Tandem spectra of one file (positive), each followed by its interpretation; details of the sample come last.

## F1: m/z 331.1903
203.1067 100 C13H15O2+
331.1904 56 C20H27O4+ precursor
313.1799 19 C20H25O3+ (loss of H2O)
285.1845 17
59.0498 13 C3H7O+
215.1068 13 C14H15O2+
157.1014 12 C12H13+
227.1427 12
171.0802 11 C12H11O+
229.1222 11 C15H17O2+
225.1273 10 C16H17O+
171.1163 9
197.1325 9 C15H17+
183.1172 9 C14H15+
267.1749 8 C19H23O+ (loss of CH2O2 + H2O)
107.0858 8 C8H11+
285.1498 8 C18H21O3+ (loss of C2H6O)
169.1016 8 C13H13+
Assignment: Likely 15-Hydroxy-7-oxodehydroabietic acid, CC(C)(O)c1ccc2c(c1)C(=O)CC1C(C)(C(=O)O)CCCC21C (C20H26O4, [M+H]+). Observed at 446 s.
Ranked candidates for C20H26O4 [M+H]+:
15-Hydroxy-7-oxodehydroabietic acid, CC(C)(O)c1ccc2c(c1)C(=O)CC1C(C)(C(=O)O)CCCC21C, p=0.75
CC(CO)c1ccc2c(c1)C(=O)CC1C(C)(C(=O)O)CCCC21C (in silico), p=0.03
something else, p=0.22

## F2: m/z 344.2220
185.0961 100 C13H13O+
344.2220 52 C21H30NO3+ precursor
74.0971 31 C4H12N+
202.1226 24 C13H16NO+
98.0604 23 C5H8NO+
157.1012 16 C12H13+
273.1636 11 C21H21+ (loss of H9NO3)
291.1750 8 C21H23O+ (loss of 2 H2O + NH3)
123.0803 8 C8H11O+
159.1163 6 C12H15+
143.0850 6 C11H11+
57.0705 6 C4H9+
326.2115 6 C21H28NO2+ (loss of H2O)
204.1386 6 C13H18NO+
55.0548 5 C4H7+
258.1407 4
308.1984 4
95.0855 3
Assignment: Best ion formula, uncertain: C21H30NO3+. Observed at 445 s.

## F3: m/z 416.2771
74.0970 100
217.7483 32
57.0704 17 C4H9+
114.0916 9
303.3431 6
194.1168 5
143.0106 5 C2H8O5P+
194.8844 5
130.9514 4
232.9415 4
Assignment: Composition C18H43NO7P+; not identified further. Likely class: Organic phosphoric acids and derivatives. This scan alone may not settle the call. Observed at 446 s.

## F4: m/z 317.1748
74.0970 100
317.1742 38 C19H25O4+ precursor
271.1701 32 C18H23O2+ (loss of CH2O2)
257.1535 22 C17H21O2+ (loss of C2H4O2)
299.1651 20 C19H23O3+ (loss of H2O)
157.1013 20 C12H13+
183.1169 18 C14H15+
225.1635 18 C17H21+ (loss of C2H4O4)
145.1014 17 C11H13+
119.0860 17 C9H11+
211.1482 17 C16H19+
161.0958 15 C11H13O+
169.1005 14
197.1324 14 C15H17+
81.0704 13 C6H9+
171.1173 13 C13H15+
211.1120 13 C15H15O+
253.1574 12
Assignment: Composition C19H25O4+; not identified further. Observed at 455 s.

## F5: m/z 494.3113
74.0970 100 C4H12N+
57.0705 12 C4H9+
403.1585 3
114.0910 3
303.3428 3
249.0133 2
Assignment: Best ion formula, uncertain: C27H44NO7+. This ion alone may not settle the call. Observed at 450 s.

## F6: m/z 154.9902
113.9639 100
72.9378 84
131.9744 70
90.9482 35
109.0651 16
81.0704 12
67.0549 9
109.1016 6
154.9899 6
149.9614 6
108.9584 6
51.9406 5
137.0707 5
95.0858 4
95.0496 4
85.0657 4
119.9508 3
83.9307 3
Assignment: Reads as inorganic or metal-containing ion. Observed at 448 s.

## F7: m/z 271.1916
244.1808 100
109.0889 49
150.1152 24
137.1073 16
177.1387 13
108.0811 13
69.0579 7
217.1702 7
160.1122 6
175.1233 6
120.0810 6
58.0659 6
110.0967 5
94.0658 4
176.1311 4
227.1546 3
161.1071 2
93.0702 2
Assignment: Neutral losses: HCN to 244.1808. By mass alone: 160.1122 C11H14N+, 137.1073 C8H13N2+, 120.0810 C8H10N+, 110.0967 C7H12N+, 108.0811 C7H10N+. Formula: undetermined. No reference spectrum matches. Observed at 448 s.

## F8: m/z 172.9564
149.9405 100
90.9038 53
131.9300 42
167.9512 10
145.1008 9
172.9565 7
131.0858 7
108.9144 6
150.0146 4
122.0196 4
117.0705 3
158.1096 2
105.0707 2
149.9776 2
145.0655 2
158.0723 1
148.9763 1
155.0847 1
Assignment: Reads as inorganic or metal-containing ion. Observed at 437 s.

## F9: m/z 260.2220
106.0866 100 C4H12NO2+
88.0762 74 C4H10NO+
199.1692 30 C12H23O2+ (loss of C2H7NO)
70.0657 12 C4H8N+
71.0859 6 C5H11+
57.0704 5 C4H9+
95.0862 3
54.9219 3
103.0972 3
Assignment: Likely N,N-bis(2-hydroxyethyl)decanamide, CCCCCCCCCC(=O)N(CCO)CCO (C14H29NO3, [M+H]+). Likely class: Fatty Acyls. Observed at 456 s.
Ranked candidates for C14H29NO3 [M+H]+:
N,N-bis(2-hydroxyethyl)decanamide, CCCCCCCCCC(=O)N(CCO)CCO, p=0.76
something else, p=0.24

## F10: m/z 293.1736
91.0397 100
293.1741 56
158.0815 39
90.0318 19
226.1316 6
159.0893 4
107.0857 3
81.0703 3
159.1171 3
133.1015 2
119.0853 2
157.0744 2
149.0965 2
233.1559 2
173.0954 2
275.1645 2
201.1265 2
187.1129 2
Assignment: By mass alone: 91.0397 C3H7O3+. Formula: undetermined. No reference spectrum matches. Observed at 448 s.

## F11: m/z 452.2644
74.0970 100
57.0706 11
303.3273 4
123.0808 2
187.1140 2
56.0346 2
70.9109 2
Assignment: By mass alone: 74.0970 C4H12N+. Candidate ion formulas, none certain: C24H38NO7+ 0.48. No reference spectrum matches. Observed at 442 s.

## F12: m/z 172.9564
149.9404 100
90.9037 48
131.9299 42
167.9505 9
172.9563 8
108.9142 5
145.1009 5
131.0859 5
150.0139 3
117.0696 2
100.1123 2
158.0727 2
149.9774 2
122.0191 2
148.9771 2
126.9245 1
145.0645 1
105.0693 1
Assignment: Reads as inorganic or metal-containing ion. Observed at 459 s.

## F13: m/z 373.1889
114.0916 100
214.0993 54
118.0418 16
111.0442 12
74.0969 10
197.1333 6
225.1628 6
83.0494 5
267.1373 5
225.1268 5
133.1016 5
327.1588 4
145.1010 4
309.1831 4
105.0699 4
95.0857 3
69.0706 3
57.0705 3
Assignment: By mass alone: 114.0916 C6H12NO+, 111.0442 C6H7O2+, 83.0494 C5H7O+, 74.0969 C4H12N+. Formula: undetermined. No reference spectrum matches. Observed at 443 s.

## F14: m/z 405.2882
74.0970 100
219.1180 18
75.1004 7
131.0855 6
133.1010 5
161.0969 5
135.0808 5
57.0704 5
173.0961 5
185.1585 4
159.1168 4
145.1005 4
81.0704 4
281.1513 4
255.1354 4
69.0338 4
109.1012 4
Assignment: By mass alone: 131.0855 C10H11+, 74.0970 C4H12N+. Formula: undetermined. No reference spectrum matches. Observed at 455 s.

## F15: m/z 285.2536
240.2321 100 C15H30NO+ (loss of CH3NO)
198.1488 77 C11H20NO2+ (loss of C5H13N)
170.1538 67 C10H20NO+
88.1125 15 C5H14N+
71.0859 6 C5H11+
225.1273 5
285.2534 5 C16H33N2O2+ precursor
239.1418 5
169.1017 5
85.0652 5 C5H9O+
197.1644 4
197.1319 4
157.0645 4
211.1113 4
183.1163 4
183.1738 3
95.0861 3
152.1430 3
Assignment: [M+H]+ of C16H32N2O2; a weak lead is N,N'-dipentylhexanediamide, CCCCCNC(=O)CCCCC(=O)NCCCCC or something close to it. Likely class: Fatty Acyls. Observed at 450 s.
Ranked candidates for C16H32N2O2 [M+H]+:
N,N'-dipentylhexanediamide, CCCCCNC(=O)CCCCC(=O)NCCCCC, p=0.41
something else, p=0.59

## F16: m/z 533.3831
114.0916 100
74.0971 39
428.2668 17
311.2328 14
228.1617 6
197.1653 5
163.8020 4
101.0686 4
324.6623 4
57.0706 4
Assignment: By mass alone: 114.0916 C6H12NO+, 74.0971 C4H12N+. Formula: undetermined. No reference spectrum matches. Observed at 437 s.

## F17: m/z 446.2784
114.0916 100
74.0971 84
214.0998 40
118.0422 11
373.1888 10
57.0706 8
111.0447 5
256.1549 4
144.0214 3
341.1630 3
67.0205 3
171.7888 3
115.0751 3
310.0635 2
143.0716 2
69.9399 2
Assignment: By mass alone: 114.0916 C6H12NO+, 74.0971 C4H12N+. Formula: undetermined. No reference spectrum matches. Observed at 442 s.

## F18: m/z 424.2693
74.0970 100 C4H12N+
217.9847 12
57.0706 12 C4H9+
114.0918 6 C6H12NO+
152.1080 3
303.3304 3
69.0343 2
53.0061 2
Assignment: Best ion formula, uncertain: C23H38NO6+. Observed at 439 s.

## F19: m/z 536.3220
74.0970 100 C4H12N+
218.9003 13
57.0704 10 C4H9+
109.1011 3
273.9906 3
112.9767 2
215.9055 2
432.2295 2
143.8669 2
130.8345 2
144.9565 2
Assignment: Best ion formula, uncertain: C29H46NO8+. Observed at 456 s.

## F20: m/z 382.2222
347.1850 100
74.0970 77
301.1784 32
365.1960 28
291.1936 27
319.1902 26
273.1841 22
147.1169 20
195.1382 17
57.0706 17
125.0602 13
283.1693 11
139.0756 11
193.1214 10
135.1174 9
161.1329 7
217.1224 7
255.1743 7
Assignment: Composition C20H32NO6+; not identified further. Observed at 448 s.

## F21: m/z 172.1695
172.1695 100 C10H22NO+ precursor
116.1072 26 C6H14NO+ (loss of C4H8)
130.1591 22 C8H20N+ (loss of C2H2O)
60.0450 13 C2H6NO+
148.9770 10
149.9403 7
57.0705 6 C4H9+
90.9038 4
131.9298 3
130.9664 3
89.9403 3
74.0970 3 C4H12N+ (loss of C6H10O)
107.9507 2
125.9614 2
89.0712 1
130.9329 1
89.9068 1
67.0548 1
Assignment: [M+H]+ of C10H21NO; best candidate, uncertain: N,N-Dibutylacetamide, CCCCN(CCCC)C(C)=O. Observed at 452 s.
Ranked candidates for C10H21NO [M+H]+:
N,N-Dibutylacetamide, CCCCN(CCCC)C(C)=O, p=0.67
something else, p=0.33

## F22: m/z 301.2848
74.0970 100 C4H12N+
218.2238 27
255.1373 17
171.1162 16
199.1116 15
255.1736 13
157.1010 12
240.2325 11 C15H30NO+ (loss of C2H7NO)
143.0849 11
185.1322 11
145.1009 11 C11H13+
95.0857 10 C7H11+
57.0705 10 C4H9+
283.1694 10
169.1015 10
209.1328 9
195.1176 9
213.1277 9
Assignment: Best ion formula, uncertain: C17H37N2O2+. This scan alone may not settle the call. Observed at 447 s.

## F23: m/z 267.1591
249.1486 100 C15H21O3+ (loss of H2O)
207.1380 94 C13H19O2+ (loss of C2H4O2)
181.0649 64
57.0706 47 C4H9+
218.1154 22
165.0912 22 C10H13O2+
165.1268 21
121.0651 12 C8H9O+
152.0623 11 C12H8+•
119.0860 11 C9H11+
211.0965 10 C11H15O4+ (loss of C4H8)
189.1275 9 C13H17O+ (loss of C2H6O3)
231.1745 8
95.0860 7 C7H11+
193.1027 7
207.1586 7
225.1287 7
189.1642 7 C14H21+ (loss of CH2O4)
Assignment: Ion C15H23O4+, likely [M+H]+ of C15H22O4; structure open. Observed at 441 s.

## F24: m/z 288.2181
288.2184 100 C15H30NO4+ precursor
88.0762 35 C4H10NO+
244.1797 13
227.2011 13 C14H27O2+ (loss of CH3NO2)
106.0863 6 C4H12NO2+
114.0916 5 C6H12NO+
70.0656 5 C4H8N+
109.0887 4
242.1608 4
57.0704 3 C4H9+
271.1915 3 C15H27O4+ (loss of NH3)
81.0701 3 C6H9+
95.8735 3
62.9971 3
105.0695 3 C8H9+
278.1536 2
86.0840 2
Assignment: Best ion formula, uncertain: C15H30NO4+. Observed at 449 s.

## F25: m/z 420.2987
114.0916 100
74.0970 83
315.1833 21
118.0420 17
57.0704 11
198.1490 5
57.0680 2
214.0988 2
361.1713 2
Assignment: By mass alone: 114.0916 C6H12NO+, 74.0970 C4H12N+, 57.0704 C4H9+. Formula: undetermined. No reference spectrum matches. Observed at 450 s.

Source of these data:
Source given for the study: environmental samples
Instrument: Q Exactive
Method: LC-MS/MS positive mode, Q Exactive
Setting: CTD cast seawater
Material: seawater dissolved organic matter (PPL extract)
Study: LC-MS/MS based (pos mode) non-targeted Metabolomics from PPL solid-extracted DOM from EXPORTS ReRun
